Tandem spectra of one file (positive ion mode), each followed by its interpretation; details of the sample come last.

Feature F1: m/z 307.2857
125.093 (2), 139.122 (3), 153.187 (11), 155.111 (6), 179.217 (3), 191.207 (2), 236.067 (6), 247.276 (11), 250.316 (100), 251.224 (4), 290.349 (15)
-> Ion formula C18H35N4+; adduct and structure open. This scan alone may not settle the call. Some main peaks are unassigned, so the spectrum may be mixed. RT = 87.6 min

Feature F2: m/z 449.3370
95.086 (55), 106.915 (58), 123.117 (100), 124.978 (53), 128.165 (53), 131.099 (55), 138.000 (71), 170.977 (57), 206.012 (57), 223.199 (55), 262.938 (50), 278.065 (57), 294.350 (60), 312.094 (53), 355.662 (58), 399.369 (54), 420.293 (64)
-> Ion formula probably C26H45N2O4+. This scan alone may not settle the call. RT = 87.7 min

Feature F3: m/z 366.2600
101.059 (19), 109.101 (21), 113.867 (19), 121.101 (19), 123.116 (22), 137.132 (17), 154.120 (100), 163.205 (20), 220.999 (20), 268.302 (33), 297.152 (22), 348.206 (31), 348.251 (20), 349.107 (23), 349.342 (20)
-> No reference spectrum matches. Formula: undetermined. Mass differences fit H2O to 348.251. By mass alone: 121.101 C9H13+, 109.101 C8H13+. RT = 87.7 min

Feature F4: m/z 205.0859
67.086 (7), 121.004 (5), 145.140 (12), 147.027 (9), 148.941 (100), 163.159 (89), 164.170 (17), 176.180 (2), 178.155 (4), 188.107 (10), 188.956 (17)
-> Ion formula probably C12H13O3+. This scan alone may not settle the call. Some main peaks are unassigned, so the spectrum may be mixed. RT = 87.8 min

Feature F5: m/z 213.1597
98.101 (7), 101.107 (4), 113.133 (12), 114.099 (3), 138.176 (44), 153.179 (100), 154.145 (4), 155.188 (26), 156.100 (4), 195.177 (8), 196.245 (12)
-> Ion formula C11H21N2O2+; adduct and structure open. This scan alone may not settle the call. Some main peaks are unassigned, so the spectrum may be mixed. RT = 87.8 min

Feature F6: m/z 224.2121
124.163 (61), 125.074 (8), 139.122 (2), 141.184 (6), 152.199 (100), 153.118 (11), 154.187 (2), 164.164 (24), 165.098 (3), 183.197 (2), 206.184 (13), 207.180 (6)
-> Ion formula C13H26N3+; adduct and structure open. This scan alone may not settle the call. Some main peaks are unassigned, so the spectrum may be mixed. RT = 87.8 min

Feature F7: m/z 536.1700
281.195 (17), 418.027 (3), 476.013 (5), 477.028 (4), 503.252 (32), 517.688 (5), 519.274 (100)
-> Likely siloxane background ion. This scan alone may not settle the call. RT = 87.8 min

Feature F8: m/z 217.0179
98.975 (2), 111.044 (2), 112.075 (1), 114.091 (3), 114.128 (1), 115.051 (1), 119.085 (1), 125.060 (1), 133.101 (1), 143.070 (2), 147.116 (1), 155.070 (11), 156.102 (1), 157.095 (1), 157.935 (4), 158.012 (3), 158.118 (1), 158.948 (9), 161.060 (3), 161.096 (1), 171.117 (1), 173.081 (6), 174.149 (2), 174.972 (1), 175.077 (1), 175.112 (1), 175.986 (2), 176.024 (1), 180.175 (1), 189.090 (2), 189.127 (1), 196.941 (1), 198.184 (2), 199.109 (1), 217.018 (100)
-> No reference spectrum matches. Formula: undetermined. By mass alone: 111.044 C6H7O2+. RT = 87.9 min

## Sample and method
Species: Homo sapiens
MS platform: LTQ Orbitrap Velos
Study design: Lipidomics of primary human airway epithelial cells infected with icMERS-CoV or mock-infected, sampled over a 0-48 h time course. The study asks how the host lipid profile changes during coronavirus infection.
Run details: time: 0 h; material: primary human airway epithelial cells; method: lipidomics LC-MS/MS positive mode, HSS T3 column, LTQ Orbitrap Velos; treatment: mock infection
Dataset: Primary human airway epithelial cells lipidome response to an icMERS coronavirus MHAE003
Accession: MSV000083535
